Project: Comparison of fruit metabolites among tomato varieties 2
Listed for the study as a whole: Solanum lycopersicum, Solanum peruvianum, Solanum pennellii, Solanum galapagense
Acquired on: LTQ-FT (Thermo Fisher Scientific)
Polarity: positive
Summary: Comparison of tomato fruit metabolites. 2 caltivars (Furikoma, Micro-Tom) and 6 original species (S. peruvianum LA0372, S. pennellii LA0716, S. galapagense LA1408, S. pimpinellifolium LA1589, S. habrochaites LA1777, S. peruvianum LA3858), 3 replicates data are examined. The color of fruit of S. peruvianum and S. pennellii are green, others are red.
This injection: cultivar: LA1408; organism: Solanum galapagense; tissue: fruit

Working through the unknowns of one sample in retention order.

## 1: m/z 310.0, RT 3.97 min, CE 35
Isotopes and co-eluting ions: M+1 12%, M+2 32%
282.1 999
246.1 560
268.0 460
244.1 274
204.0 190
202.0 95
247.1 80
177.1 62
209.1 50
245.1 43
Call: Reads as inorganic or metal-containing ion. This scan alone may not settle the call. Confidence 0.78.

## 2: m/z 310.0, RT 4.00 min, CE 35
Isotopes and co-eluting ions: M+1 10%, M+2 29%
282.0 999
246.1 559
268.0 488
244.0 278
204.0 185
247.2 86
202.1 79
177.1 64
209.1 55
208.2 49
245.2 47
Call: Reads as inorganic or metal-containing ion. This scan alone may not settle the call. Confidence 0.78.

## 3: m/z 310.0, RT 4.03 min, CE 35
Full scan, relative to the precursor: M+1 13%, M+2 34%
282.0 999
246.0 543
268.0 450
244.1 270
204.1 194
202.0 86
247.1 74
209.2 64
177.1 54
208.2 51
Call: Reads as inorganic or metal-containing ion. This scan alone may not settle the call. Confidence 0.78.

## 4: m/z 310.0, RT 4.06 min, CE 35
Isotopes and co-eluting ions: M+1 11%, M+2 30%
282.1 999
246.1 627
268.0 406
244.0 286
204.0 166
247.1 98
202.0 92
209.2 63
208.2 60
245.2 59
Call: Reads as inorganic or metal-containing ion. This scan alone may not settle the call. Confidence 0.78.

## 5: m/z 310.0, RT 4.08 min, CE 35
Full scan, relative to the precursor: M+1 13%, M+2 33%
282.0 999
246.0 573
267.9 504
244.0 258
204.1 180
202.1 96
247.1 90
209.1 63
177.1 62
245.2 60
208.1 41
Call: Reads as inorganic or metal-containing ion. Confidence 0.80.

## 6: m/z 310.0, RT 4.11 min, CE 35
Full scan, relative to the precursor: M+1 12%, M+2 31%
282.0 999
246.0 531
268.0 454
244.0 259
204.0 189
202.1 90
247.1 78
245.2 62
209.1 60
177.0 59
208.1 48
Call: Reads as inorganic or metal-containing ion. This scan alone may not settle the call. Confidence 0.78.

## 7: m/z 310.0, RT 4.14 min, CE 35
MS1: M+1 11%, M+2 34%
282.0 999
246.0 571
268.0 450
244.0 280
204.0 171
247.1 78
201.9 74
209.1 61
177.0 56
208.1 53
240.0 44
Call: Reads as inorganic or metal-containing ion. This scan alone may not settle the call. Confidence 0.78.

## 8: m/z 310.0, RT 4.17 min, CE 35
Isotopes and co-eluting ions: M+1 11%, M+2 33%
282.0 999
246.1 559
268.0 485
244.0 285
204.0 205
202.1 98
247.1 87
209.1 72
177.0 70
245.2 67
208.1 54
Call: Reads as inorganic or metal-containing ion. This scan alone may not settle the call. Confidence 0.78.

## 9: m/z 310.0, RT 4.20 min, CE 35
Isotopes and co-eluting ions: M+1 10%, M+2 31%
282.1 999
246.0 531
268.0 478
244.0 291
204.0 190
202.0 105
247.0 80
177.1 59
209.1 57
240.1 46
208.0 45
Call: Reads as inorganic or metal-containing ion. This scan alone may not settle the call. Confidence 0.78.

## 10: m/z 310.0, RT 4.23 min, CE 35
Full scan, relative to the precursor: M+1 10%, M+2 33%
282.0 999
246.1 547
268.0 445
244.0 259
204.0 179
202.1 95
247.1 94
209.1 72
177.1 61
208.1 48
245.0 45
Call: Reads as inorganic or metal-containing ion. This scan alone may not settle the call. Confidence 0.78.

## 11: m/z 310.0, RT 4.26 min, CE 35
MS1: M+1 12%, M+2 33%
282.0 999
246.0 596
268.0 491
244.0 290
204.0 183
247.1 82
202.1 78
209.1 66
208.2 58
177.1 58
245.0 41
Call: Reads as inorganic or metal-containing ion. This scan alone may not settle the call. Confidence 0.78.

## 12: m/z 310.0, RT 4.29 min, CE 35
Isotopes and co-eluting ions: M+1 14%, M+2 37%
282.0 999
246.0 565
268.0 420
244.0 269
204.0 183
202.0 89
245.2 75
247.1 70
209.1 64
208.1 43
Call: Reads as inorganic or metal-containing ion. This scan alone may not settle the call. Confidence 0.78.

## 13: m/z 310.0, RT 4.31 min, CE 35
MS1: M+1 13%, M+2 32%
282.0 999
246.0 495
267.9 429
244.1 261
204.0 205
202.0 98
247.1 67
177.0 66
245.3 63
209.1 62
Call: Reads as inorganic or metal-containing ion. This scan alone may not settle the call. Confidence 0.78.

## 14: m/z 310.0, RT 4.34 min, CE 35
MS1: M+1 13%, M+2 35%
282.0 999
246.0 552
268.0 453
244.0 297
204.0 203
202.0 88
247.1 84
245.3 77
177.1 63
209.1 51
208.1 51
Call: Reads as inorganic or metal-containing ion. This scan alone may not settle the call. Confidence 0.78.

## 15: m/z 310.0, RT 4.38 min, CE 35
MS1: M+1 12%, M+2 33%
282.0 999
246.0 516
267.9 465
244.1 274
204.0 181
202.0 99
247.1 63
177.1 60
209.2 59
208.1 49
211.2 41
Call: Reads as inorganic or metal-containing ion. This scan alone may not settle the call. Confidence 0.78.

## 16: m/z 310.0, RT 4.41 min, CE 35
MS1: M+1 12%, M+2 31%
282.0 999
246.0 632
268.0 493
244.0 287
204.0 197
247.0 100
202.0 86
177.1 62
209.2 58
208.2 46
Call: Reads as inorganic or metal-containing ion. This scan alone may not settle the call. Confidence 0.78.

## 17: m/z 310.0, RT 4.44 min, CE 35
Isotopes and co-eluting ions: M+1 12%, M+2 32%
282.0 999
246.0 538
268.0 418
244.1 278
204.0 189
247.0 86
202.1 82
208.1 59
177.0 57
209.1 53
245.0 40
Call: Reads as inorganic or metal-containing ion. This scan alone may not settle the call. Confidence 0.78.

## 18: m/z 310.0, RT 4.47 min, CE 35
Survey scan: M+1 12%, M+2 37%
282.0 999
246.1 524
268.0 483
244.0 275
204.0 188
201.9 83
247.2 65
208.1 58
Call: Reads as inorganic or metal-containing ion. Confidence 0.80.

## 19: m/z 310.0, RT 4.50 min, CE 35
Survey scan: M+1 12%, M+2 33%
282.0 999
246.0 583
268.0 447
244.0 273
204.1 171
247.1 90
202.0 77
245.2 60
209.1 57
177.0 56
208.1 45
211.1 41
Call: Reads as inorganic or metal-containing ion. This scan alone may not settle the call. Confidence 0.78.

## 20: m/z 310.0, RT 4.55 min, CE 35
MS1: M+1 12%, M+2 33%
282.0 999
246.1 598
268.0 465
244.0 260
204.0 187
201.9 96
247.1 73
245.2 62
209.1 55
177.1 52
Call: Reads as inorganic or metal-containing ion. This scan alone may not settle the call. Confidence 0.78.

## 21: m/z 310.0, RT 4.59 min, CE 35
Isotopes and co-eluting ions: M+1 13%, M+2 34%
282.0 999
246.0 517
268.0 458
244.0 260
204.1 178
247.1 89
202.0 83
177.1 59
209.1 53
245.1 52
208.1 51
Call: Reads as inorganic or metal-containing ion. This scan alone may not settle the call. Confidence 0.78.

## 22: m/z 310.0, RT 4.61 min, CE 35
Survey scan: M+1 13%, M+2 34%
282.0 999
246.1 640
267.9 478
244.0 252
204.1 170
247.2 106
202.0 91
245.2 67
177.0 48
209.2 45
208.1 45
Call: Reads as inorganic or metal-containing ion. This scan alone may not settle the call. Confidence 0.78.

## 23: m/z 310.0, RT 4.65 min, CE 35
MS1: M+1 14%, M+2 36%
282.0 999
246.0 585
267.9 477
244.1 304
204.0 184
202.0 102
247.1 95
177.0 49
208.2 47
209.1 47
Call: Reads as inorganic or metal-containing ion. This scan alone may not settle the call. Confidence 0.78.

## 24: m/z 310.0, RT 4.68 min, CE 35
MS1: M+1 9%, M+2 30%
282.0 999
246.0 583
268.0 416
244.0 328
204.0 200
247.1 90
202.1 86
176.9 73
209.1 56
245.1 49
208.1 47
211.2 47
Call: Reads as inorganic or metal-containing ion. This scan alone may not settle the call. Confidence 0.78.

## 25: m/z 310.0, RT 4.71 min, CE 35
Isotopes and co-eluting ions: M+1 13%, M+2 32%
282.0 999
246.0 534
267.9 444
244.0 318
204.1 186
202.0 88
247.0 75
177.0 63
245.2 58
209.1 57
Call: Reads as inorganic or metal-containing ion. This scan alone may not settle the call. Confidence 0.78.

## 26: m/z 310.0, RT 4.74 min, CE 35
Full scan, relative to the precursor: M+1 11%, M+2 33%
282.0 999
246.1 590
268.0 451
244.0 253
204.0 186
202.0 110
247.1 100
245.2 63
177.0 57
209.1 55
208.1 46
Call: Reads as inorganic or metal-containing ion. This scan alone may not settle the call. Confidence 0.78.

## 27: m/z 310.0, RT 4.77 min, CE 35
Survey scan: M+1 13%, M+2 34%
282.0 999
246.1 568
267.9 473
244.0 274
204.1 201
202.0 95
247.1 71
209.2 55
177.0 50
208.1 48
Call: Reads as inorganic or metal-containing ion. This scan alone may not settle the call. Confidence 0.78.

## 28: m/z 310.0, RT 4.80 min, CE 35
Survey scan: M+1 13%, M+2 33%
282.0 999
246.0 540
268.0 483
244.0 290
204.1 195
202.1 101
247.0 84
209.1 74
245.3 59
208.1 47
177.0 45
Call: Reads as inorganic or metal-containing ion. This scan alone may not settle the call. Confidence 0.78.

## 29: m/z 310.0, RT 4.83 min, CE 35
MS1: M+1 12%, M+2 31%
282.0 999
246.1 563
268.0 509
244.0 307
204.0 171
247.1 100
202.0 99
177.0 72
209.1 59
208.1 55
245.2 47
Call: Reads as inorganic or metal-containing ion. This scan alone may not settle the call. Confidence 0.78.
